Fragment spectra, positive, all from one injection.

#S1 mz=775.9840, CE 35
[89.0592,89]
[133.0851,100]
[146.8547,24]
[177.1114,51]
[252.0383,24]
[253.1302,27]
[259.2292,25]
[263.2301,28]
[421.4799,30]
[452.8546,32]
No confident match or formula. The spectrum may be mixed. Eluted at 5.1 min.

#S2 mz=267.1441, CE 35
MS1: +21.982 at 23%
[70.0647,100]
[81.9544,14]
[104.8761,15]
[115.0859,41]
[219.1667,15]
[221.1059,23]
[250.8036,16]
Tentative composition C12H19N4O3+. This scan alone may not settle the call. Eluted at 5.1 min.
Annotated peaks: 70.0647: C4H8N+; 115.0859: C5H11N2O+

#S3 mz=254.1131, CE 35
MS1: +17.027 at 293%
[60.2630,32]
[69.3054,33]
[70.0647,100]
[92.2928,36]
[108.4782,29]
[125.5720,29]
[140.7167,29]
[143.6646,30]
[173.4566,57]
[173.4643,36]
Tentative composition C11H16N3O4+. This scan alone may not settle the call. Some main peaks are unassigned, so the spectrum may be mixed. Eluted at 5.2 min.

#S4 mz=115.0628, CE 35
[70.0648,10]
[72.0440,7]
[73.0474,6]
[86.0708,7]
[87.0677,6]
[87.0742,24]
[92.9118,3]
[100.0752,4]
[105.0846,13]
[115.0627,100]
Not annotated. The spectrum may be mixed. Eluted at 5.2 min.

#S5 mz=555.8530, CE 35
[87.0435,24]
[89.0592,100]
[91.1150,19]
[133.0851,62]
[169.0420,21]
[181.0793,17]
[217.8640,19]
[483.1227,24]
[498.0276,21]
Unassigned. The spectrum may be mixed. Eluted at 5.2 min.

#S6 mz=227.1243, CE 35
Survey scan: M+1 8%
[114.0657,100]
Ion formula C8H15N6O2+; adduct and structure open. Eluted at 5.2 min.
Annotated peaks: 114.0657: C4H8N3O+

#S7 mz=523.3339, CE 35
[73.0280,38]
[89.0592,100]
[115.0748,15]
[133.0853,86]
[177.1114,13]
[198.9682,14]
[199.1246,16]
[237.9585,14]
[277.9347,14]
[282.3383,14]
Unassigned. The spectrum may be mixed. Eluted at 5.2 min.

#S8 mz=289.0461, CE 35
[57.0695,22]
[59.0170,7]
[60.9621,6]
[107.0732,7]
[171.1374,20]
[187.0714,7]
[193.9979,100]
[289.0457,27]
Not annotated. Eluted at 5.2 min.

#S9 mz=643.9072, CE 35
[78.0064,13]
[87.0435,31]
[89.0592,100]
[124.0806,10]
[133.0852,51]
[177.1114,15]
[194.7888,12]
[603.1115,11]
No annotation. The spectrum may be mixed. Eluted at 5.2 min.

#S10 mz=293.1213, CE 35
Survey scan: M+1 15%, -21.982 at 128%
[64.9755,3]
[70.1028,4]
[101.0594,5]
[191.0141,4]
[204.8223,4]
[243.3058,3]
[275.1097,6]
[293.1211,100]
Tentative composition C11H18N4NaO4+. This scan alone may not settle the call. Eluted at 5.2 min.

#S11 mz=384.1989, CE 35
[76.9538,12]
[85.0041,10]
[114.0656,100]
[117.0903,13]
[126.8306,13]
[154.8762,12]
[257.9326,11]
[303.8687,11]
No confident match or formula. The spectrum may be mixed. Eluted at 5.3 min.

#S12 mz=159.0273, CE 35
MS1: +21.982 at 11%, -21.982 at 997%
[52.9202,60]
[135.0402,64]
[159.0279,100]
Tentative composition C5H4N4NaO+. Another ion of the same compound would help confirm this. Eluted at 5.3 min.

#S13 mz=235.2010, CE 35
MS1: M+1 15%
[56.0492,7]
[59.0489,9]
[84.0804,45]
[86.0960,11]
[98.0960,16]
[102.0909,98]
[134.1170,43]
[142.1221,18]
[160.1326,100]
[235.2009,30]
Tentatively 1-[2-[bis(2-hydroxypropyl)amino]ethylamino]propan-2-ol, CC(O)CNCCN(CC(C)O)CC(C)O (C11H26N2O3, [M+H]+). Eluted at 5.3 min.
Candidates for C11H26N2O3 [M+H]+, with the chance of each: 1-[2-[bis(2-hydroxypropyl)amino]ethylamino]propan-2-ol, CC(O)CNCCN(CC(C)O)CC(C)O 0.60; none of these 0.40
Annotated peaks: 56.0492: C3H6N+; 59.0489: C3H7O+; 84.0804: C5H10N+; 86.0960: C5H12N+; 98.0960: C6H12N+; 102.0909: C5H12NO+; 134.1170: C6H16NO2+; 142.1221: C8H16NO+ (loss of C3H11NO2); 160.1326: C8H18NO2+ (loss of C3H9NO); 235.2009: C11H27N2O3+ precursor

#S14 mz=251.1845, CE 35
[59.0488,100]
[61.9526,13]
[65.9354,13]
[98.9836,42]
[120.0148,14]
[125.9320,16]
Tentative composition C12H27O5+. Eluted at 5.3 min.
Candidates for C12H26O5 [M+H]+, with the chance of each: Tetrapropylene glycol, CC(O)COC(C)COC(C)COC(C)CO 0.42; none of these 0.58
Annotated peaks: 59.0488: C3H7O+

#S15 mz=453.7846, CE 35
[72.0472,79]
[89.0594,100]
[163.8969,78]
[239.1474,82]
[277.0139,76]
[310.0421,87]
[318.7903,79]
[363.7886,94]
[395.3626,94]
Likely inorganic or metal-containing ion. This scan alone may not settle the call. The spectrum may be mixed. Eluted at 5.3 min.

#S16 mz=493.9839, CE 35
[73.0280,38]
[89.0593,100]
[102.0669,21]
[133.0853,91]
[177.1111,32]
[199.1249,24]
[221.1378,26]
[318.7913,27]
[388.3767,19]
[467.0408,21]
Not annotated. The spectrum may be mixed. Eluted at 5.3 min.

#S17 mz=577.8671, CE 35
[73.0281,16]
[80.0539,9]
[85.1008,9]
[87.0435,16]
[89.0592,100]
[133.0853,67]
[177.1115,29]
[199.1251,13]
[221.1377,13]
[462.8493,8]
Unassigned. The spectrum may be mixed. Eluted at 5.3 min.

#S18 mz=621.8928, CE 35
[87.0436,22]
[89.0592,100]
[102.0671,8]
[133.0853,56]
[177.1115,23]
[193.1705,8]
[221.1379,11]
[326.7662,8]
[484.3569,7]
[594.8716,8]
No confident match or formula. The spectrum may be mixed. Eluted at 5.3 min.

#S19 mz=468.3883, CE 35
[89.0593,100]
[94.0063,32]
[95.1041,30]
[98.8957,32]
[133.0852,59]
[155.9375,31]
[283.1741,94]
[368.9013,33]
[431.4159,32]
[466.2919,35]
Tentative composition C24H54NO7+. Eluted at 5.3 min.
Candidates for C24H50O7 [M+NH4]+, with the chance of each: Hexaethylene glycol monododecyl ether, CCCCCCCCCCCCOCCOCCOCCOCCOCCOCCO 0.42; none of these 0.58
Annotated peaks: 283.1741: C12H27O7+

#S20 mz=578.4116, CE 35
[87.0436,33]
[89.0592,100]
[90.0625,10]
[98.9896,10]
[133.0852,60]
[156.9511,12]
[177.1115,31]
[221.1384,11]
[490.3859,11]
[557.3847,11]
Unassigned. The spectrum may be mixed. Eluted at 5.3 min.

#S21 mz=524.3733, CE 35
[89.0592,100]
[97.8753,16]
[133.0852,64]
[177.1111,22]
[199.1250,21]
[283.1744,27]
No confident match or formula. The spectrum may be mixed. Eluted at 5.3 min.

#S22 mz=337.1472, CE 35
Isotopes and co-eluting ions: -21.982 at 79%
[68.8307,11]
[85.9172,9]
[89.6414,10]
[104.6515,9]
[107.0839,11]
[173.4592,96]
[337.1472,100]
Ion formula C13H22N4NaO5+; adduct and structure open. Another ion of the same compound would help confirm this. Some main peaks are unassigned, so the spectrum may be mixed. Eluted at 5.4 min.

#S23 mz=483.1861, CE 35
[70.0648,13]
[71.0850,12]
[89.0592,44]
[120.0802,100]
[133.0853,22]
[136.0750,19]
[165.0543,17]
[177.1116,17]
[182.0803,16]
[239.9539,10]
Tentative formulas, best first: C24H27N4O7+ 0.11. The spectrum may be mixed. Eluted at 5.4 min.

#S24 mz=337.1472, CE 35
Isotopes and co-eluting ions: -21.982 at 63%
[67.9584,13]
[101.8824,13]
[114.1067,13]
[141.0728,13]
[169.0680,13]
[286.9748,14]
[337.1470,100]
Ion formula C13H22N4NaO5+; adduct and structure open. Another ion of the same compound would help confirm this. Eluted at 5.4 min.

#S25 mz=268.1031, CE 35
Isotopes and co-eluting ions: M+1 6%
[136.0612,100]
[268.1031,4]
Tentatively Adenosine, Nc1ncnc2c1ncn2C1OC(CO)C(O)C1O or a related isomer (C10H13N5O4, [M+H]+). This scan alone may not settle the call. Eluted at 5.5 min.
Candidates for C10H13N5O4 [M+H]+, with the chance of each: 2-(hydroxymethyl)-5-(2-imino-1H-purin-9-yl)oxolane-3,4-diol, N=c1nc2c(c[nH]1)ncn2C1OC(CO)C(O)C1O 0.14; Adenosine, Nc1ncnc2c1ncn2C1OC(CO)C(O)C1O 0.07; Nc1nncc2c1ncn2C1OC(CO)C(O)C1O 0.04; 2-(6-aminopurin-9-yl)-5-methoxyoxolane-3,4-diol, COC1OC(n2cnc3c(N)ncnc32)C(O)C1O 0.03; none of these 0.72
Annotated peaks: 136.0612: C5H6N5+; 268.1031: C10H14N5O4+ precursor

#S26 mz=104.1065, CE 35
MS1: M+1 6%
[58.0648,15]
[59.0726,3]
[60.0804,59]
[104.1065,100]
Tentatively Choline, C[N+](C)(C)CCO or a related isomer (C5H14NO, [M]+). Eluted at 5.5 min.
Candidates for C5H14NO [M]+, with the chance of each: Choline, C[N+](C)(C)CCO 0.47; none of these 0.53
Annotated peaks: 58.0648: C3H8N+ (loss of C2H6O); 60.0804: C3H10N+ (loss of C2H4O); 104.1065: C5H14NO+ precursor

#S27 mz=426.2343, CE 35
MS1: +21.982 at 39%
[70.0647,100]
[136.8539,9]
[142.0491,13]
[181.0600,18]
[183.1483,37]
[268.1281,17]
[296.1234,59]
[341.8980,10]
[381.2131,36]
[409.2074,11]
Neutral losses: NH3 to 409.2074, CH3NO to 381.2131. Eluted at 5.5 min.

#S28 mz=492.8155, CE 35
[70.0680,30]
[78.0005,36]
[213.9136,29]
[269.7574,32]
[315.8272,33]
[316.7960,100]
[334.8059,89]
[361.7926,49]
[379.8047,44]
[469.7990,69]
Likely inorganic or metal-containing ion. Eluted at 5.5 min.

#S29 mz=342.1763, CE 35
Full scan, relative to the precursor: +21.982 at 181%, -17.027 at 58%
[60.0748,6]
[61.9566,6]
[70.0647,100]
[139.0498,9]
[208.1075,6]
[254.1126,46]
No confident match or formula. Eluted at 5.5 min.

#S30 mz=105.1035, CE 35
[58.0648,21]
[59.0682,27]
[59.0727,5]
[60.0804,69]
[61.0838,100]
Unassigned. The spectrum may be mixed. Eluted at 5.5 min.

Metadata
MS platform: Obitrap ID-X Tribrid
Sample: method: HILIC, positive ESI, metabolomics; run type: pooled QC; material: Bone
Study: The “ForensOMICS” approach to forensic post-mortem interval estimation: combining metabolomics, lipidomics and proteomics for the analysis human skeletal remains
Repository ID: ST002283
